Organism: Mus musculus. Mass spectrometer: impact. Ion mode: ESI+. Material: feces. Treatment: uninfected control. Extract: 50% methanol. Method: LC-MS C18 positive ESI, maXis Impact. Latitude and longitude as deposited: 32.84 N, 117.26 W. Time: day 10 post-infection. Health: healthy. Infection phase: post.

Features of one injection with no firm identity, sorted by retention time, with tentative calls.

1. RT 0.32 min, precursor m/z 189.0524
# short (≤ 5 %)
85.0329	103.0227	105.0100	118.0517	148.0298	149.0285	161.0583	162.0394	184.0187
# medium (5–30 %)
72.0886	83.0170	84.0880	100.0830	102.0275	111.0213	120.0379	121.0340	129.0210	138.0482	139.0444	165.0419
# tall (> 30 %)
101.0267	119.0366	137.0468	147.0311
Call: Formula: undetermined. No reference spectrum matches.

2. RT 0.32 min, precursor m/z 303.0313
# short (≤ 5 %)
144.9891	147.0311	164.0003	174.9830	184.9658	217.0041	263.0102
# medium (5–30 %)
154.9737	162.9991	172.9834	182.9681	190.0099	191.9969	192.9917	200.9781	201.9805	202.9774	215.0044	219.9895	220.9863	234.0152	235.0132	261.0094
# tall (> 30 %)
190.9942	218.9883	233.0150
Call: Reads as inorganic or metal-containing ion. A better scan would help confirm this.

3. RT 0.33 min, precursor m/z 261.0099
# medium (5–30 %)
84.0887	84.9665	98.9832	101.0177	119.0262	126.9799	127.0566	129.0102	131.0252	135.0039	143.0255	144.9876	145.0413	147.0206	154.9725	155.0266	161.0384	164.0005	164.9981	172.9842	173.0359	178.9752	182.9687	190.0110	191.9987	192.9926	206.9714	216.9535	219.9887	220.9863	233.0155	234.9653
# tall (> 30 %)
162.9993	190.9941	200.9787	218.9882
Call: Precursor loses CO to 233.0155. Ranked ion formulas (unconfirmed): C9H10ClN2O3S+, score 0.15. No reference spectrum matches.

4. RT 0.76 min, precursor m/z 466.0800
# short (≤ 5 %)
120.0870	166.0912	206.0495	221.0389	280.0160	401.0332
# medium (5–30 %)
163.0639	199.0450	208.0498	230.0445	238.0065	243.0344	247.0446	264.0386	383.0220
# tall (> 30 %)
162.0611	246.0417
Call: Reads as calcium adduct ion (CaC17H20N3O10+).

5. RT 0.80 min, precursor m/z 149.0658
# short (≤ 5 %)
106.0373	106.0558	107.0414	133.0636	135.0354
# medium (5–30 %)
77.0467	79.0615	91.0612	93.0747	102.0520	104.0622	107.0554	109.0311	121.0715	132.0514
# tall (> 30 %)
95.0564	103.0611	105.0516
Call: Precursor loses C2H2O to 107.0554, CH2O2 to 103.0611. Formula: undetermined. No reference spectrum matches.

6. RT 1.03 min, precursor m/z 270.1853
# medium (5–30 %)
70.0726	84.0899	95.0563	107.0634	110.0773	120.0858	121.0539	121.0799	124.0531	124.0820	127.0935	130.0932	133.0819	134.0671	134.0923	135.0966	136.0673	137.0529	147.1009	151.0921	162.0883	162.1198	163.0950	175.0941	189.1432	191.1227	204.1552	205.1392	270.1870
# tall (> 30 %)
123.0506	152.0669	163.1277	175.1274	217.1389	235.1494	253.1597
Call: Precursor loses NH3 to 253.1597, H2O + NH3 to 235.1494. Formula: undetermined. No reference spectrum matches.

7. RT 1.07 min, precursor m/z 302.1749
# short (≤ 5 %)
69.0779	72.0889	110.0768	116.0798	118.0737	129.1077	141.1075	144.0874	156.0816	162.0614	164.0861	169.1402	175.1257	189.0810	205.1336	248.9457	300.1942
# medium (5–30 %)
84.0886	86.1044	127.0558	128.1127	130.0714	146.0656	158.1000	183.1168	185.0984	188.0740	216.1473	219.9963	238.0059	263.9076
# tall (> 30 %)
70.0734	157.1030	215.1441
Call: By mass alone: 157.1030 C12H13+, 127.0558 C10H7+. Formula: undetermined. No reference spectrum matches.

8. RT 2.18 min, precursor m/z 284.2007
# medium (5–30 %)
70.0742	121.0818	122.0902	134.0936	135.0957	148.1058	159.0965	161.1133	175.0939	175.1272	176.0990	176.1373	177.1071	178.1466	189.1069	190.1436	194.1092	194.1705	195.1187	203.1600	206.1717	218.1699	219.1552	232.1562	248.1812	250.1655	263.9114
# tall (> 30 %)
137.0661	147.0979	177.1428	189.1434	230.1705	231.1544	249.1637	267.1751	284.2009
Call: Best ion formula, uncertain: C14H26N3O3+. A better scan would help confirm this. Some main peaks are unassigned, so the spectrum may be mixed.

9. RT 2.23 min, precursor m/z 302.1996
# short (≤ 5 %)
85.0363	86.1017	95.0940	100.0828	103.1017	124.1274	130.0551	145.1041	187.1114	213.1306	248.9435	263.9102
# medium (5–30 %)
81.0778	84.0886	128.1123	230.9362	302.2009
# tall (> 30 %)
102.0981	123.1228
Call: Best ion formula, uncertain: C15H28NO5+. A better scan would help confirm this. Some main peaks are unassigned, so the spectrum may be mixed.

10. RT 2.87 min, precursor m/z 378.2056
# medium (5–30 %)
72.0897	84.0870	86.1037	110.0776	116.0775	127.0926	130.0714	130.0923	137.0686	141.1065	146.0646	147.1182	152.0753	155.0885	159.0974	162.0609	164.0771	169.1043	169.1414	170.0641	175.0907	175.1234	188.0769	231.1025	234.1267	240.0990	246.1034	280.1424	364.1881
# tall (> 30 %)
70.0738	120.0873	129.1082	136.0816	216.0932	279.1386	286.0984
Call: Precursor loses C8H13NO5 to 175.1234. By mass alone: 147.1182 C11H15+. Formula: undetermined. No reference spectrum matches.

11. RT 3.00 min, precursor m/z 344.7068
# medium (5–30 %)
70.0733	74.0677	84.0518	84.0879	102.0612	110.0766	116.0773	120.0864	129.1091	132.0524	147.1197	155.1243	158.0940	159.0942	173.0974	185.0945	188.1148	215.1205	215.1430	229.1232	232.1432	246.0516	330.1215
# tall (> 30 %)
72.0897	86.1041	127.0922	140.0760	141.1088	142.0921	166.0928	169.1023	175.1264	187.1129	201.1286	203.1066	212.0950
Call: Formula: undetermined. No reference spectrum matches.

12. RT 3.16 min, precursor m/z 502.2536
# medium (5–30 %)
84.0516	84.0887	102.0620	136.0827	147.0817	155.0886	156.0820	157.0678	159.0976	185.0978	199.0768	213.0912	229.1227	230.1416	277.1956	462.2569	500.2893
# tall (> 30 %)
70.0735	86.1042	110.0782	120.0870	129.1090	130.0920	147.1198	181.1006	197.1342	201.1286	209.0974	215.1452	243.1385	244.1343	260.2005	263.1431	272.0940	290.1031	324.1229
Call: By mass alone: 156.0820 C11H10N+. Formula: undetermined. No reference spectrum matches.

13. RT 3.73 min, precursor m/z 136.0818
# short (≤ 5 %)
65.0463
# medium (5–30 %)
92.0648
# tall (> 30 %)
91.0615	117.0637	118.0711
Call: Precursor loses H2O to 118.0711, CH3NO to 91.0615. Formula: undetermined. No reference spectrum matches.

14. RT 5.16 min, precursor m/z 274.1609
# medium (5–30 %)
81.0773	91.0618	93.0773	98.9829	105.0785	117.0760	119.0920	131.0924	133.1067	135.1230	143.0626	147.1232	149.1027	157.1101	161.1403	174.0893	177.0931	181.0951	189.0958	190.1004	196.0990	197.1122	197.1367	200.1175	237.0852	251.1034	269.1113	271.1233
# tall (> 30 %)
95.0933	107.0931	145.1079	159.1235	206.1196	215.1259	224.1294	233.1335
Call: By mass alone: 161.1403 C6H17N4O+, 159.1235 C6H15N4O+, 145.1079 C5H13N4O+. Formula: undetermined. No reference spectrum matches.
